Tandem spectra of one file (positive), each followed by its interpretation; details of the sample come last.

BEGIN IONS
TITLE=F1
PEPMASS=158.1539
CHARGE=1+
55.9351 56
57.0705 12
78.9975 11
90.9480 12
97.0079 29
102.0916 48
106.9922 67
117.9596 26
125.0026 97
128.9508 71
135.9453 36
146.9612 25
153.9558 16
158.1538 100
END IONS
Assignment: By mass alone: 102.0916 C5H12NO+, 57.0705 C4H9+. No confident formula. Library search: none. tR 3.9 min.

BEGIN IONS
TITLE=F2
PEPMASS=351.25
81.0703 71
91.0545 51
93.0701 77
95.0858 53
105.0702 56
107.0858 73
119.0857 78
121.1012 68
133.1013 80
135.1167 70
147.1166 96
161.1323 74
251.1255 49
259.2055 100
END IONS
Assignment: By mass alone: 147.1166 C11H15+, 119.0857 C9H11+, 107.0858 C8H11+, 93.0701 C7H9+, 81.0703 C6H9+. No confident formula. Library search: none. tR 3.9 min.

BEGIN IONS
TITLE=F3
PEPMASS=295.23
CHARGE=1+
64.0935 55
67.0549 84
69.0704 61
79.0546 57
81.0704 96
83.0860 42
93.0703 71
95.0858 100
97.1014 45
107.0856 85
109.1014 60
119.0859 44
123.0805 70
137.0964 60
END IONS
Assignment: By mass alone: 95.0858 C7H11+, 93.0703 C7H9+, 81.0704 C6H9+, 69.0704 C5H9+, 67.0549 C5H7+. No confident formula. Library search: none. tR 3.9 min.

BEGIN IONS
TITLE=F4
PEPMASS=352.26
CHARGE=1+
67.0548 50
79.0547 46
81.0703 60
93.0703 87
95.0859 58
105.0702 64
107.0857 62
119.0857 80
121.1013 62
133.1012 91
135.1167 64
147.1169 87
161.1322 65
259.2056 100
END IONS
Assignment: By mass alone: 161.1322 C12H17+, 147.1169 C11H15+, 119.0857 C9H11+, 105.0702 C8H9+, 93.0703 C7H9+. No confident formula. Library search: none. tR 4.0 min.

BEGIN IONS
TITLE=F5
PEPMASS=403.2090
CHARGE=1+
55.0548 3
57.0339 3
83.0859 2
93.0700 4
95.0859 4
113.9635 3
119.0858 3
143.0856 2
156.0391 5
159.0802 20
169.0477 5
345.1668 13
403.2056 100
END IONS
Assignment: By mass alone: 119.0858 C9H11+, 95.0859 C7H11+, 93.0700 C7H9+, 57.0339 C3H5O+, 55.0548 C4H7+. No confident formula. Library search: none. tR 4.0 min.

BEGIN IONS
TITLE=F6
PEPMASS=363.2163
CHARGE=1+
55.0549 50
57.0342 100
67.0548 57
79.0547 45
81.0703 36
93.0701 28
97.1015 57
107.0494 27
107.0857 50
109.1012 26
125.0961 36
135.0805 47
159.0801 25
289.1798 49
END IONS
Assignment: By mass alone: 107.0857 C8H11+, 97.1015 C7H13+, 67.0548 C5H7+, 57.0342 C3H5O+, 55.0549 C4H7+. No confident formula. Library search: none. tR 4.0 min.

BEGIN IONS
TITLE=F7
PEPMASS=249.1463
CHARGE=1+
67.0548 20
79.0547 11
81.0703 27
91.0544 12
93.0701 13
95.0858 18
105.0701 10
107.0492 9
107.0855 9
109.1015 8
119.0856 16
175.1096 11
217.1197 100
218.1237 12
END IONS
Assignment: By mass alone: 95.0858 C7H11+, 93.0701 C7H9+, 81.0703 C6H9+, 79.0547 C6H7+, 67.0548 C5H7+. No confident formula. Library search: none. tR 4.0 min.

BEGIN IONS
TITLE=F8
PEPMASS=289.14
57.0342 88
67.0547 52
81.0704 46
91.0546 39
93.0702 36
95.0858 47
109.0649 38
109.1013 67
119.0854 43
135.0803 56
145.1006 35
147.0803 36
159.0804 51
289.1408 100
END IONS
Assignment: By mass alone: 109.1013 C8H13+, 95.0858 C7H11+, 81.0704 C6H9+, 67.0547 C5H7+, 57.0342 C3H5O+. No confident formula. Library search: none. tR 4.0 min.

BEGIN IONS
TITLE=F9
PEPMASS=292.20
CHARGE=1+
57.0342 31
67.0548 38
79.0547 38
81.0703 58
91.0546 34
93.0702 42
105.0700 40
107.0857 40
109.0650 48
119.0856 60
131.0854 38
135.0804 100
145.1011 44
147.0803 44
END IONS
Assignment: Ion formula C18H27O3+; adduct and structure open. What was isolated is the M+1 isotope of that ion. (p = 0.97). tR 4.0 min.

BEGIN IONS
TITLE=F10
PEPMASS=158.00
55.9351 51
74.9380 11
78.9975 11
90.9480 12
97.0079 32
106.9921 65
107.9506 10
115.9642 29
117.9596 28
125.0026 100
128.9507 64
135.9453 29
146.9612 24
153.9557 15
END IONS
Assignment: Likely inorganic or metal-containing ion. (p = 0.80). tR 4.0 min.

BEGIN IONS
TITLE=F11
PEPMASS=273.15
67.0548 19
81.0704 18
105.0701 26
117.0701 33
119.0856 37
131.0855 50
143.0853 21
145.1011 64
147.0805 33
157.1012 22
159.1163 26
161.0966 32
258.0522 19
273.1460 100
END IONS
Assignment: By mass alone: 145.1011 C11H13+, 131.0855 C10H11+, 119.0856 C9H11+, 117.0701 C9H9+, 105.0701 C8H9+. No confident formula. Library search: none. tR 4.0 min.

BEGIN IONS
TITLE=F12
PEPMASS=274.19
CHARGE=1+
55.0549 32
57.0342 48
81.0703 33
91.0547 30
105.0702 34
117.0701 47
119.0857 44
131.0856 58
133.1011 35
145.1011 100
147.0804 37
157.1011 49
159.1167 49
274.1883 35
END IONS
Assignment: By mass alone: 159.1167 C12H15+, 157.1011 C12H13+, 145.1011 C11H13+, 131.0856 C10H11+, 57.0342 C3H5O+. No confident formula. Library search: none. tR 4.1 min.

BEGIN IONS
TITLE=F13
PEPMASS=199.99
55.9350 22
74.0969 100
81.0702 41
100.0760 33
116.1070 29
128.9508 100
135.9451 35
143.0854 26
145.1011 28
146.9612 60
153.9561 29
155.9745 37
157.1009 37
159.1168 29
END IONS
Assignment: Likely iron adduct ion: FeC4H13O3Cl+. (p = 0.94). tR 4.1 min.

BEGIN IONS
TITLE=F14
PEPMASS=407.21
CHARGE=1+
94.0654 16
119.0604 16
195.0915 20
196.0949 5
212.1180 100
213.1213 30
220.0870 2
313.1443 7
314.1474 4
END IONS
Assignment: By mass alone: 119.0604 C7H7N2+, 94.0654 C6H8N+. No confident formula. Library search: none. tR 4.1 min.

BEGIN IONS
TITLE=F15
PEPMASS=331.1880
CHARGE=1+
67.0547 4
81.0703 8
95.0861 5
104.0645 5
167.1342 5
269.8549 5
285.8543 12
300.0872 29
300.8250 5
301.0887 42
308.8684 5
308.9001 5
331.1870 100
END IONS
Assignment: By mass alone: 95.0861 C7H11+, 81.0703 C6H9+, 67.0547 C5H7+. No confident formula. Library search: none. tR 4.1 min.

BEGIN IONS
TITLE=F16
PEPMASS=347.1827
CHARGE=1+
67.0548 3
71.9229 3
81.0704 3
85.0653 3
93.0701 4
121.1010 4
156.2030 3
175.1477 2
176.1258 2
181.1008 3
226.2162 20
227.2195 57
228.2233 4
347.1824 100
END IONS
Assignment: By mass alone: 93.0701 C7H9+, 85.0653 C5H9O+, 81.0704 C6H9+, 67.0548 C5H7+. No confident formula. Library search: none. tR 4.2 min.

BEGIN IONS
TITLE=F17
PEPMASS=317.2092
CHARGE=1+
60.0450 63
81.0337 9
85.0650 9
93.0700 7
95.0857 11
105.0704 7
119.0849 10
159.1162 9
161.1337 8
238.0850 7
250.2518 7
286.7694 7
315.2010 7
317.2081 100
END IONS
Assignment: By mass alone: 95.0857 C7H11+, 93.0700 C7H9+, 85.0650 C5H9O+, 81.0337 C5H5O+, 60.0450 C2H6NO+. No confident formula. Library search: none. tR 4.2 min.

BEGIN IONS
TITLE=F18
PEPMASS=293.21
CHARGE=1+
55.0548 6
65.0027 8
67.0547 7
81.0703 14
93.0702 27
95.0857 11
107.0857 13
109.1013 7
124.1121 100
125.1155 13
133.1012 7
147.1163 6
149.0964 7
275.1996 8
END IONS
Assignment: By mass alone: 109.1013 C8H13+, 107.0857 C8H11+, 95.0857 C7H11+, 93.0702 C7H9+, 81.0703 C6H9+. No confident formula. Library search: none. tR 4.2 min.

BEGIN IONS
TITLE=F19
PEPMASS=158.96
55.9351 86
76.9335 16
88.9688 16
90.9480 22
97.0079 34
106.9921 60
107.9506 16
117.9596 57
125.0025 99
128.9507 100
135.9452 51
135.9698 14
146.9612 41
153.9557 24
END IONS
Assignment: Likely inorganic or metal-containing ion. (p = 0.80). tR 4.2 min.

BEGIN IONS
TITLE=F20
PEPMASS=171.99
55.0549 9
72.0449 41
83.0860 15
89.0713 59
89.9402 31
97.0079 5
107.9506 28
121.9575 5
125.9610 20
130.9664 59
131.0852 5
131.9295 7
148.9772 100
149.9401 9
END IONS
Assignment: Likely inorganic or metal-containing ion. (p = 0.80). tR 4.2 min.

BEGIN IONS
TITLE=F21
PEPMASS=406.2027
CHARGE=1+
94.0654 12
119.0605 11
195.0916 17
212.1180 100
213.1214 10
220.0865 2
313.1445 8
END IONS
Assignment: By mass alone: 119.0605 C7H7N2+, 94.0654 C6H8N+. No confident formula. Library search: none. tR 4.2 min.

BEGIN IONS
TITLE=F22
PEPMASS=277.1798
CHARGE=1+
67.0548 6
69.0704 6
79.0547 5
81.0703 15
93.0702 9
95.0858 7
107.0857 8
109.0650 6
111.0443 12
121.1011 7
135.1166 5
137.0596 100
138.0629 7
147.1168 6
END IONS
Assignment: By mass alone: 111.0443 C6H7O2+, 107.0857 C8H11+, 95.0858 C7H11+, 93.0702 C7H9+, 81.0703 C6H9+. No confident formula. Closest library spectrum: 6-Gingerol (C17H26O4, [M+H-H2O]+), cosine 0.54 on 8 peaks; too weak to name it. tR 4.2 min.

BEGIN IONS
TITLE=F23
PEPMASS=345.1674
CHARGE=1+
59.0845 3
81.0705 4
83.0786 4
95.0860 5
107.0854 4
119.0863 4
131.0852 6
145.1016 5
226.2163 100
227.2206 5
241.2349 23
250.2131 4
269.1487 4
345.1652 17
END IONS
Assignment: By mass alone: 145.1016 C11H13+, 131.0852 C10H11+, 95.0860 C7H11+. No confident formula. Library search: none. tR 4.2 min.

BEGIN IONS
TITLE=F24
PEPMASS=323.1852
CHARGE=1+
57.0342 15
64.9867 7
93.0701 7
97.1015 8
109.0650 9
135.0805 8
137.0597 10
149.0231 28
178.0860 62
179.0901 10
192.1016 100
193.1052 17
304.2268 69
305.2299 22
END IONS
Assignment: By mass alone: 135.0805 C9H11O+, 109.0650 C7H9O+, 97.1015 C7H13+, 93.0701 C7H9+, 57.0342 C3H5O+. No confident formula. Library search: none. tR 4.2 min.

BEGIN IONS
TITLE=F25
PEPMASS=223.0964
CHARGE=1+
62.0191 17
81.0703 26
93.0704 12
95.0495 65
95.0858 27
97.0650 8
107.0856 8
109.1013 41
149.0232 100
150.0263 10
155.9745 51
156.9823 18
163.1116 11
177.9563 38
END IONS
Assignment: By mass alone: 109.1013 C8H13+, 95.0858 C7H11+, 95.0495 C6H7O+, 93.0704 C7H9+, 81.0703 C6H9+. No confident formula. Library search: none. tR 4.2 min.

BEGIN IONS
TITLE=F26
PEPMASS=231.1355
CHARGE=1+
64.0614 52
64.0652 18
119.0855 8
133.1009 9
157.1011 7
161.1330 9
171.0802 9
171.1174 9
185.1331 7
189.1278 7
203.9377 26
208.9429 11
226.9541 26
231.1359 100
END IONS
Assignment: By mass alone: 161.1330 C12H17+, 157.1011 C12H13+, 119.0855 C9H11+. No confident formula. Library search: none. tR 4.2 min.

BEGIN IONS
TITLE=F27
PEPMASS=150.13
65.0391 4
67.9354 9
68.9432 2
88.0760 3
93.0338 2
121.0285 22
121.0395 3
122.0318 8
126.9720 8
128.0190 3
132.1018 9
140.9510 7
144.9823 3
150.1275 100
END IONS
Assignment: By mass alone: 65.0391 C5H5+. No confident formula. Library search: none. tR 4.2 min.

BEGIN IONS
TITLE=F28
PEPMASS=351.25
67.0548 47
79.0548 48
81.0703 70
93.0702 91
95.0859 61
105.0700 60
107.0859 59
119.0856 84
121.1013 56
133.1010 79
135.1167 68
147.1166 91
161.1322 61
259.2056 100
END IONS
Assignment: By mass alone: 147.1166 C11H15+, 119.0856 C9H11+, 95.0859 C7H11+, 93.0702 C7H9+, 81.0703 C6H9+. No confident formula. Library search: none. tR 4.3 min.

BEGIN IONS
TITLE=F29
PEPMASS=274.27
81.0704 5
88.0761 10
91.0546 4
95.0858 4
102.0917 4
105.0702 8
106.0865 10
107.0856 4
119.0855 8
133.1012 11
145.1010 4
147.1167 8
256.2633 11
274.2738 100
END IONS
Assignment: No confident formula. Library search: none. tR 4.3 min.

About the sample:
Organism or sample type: Euphorbiaceae
Acquired on: Q-Exactive Plus
Preparation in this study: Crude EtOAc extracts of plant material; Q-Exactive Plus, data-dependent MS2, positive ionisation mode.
Setting: New Caledonia
Extract: ethyl acetate
Method: Q-Exactive Plus, ddMS2, positive mode
Material: plant crude extract
Study: New Caledonian Euphorbiaceae part1
Keywords: euphorbiaceae, new-caledonia
MassIVE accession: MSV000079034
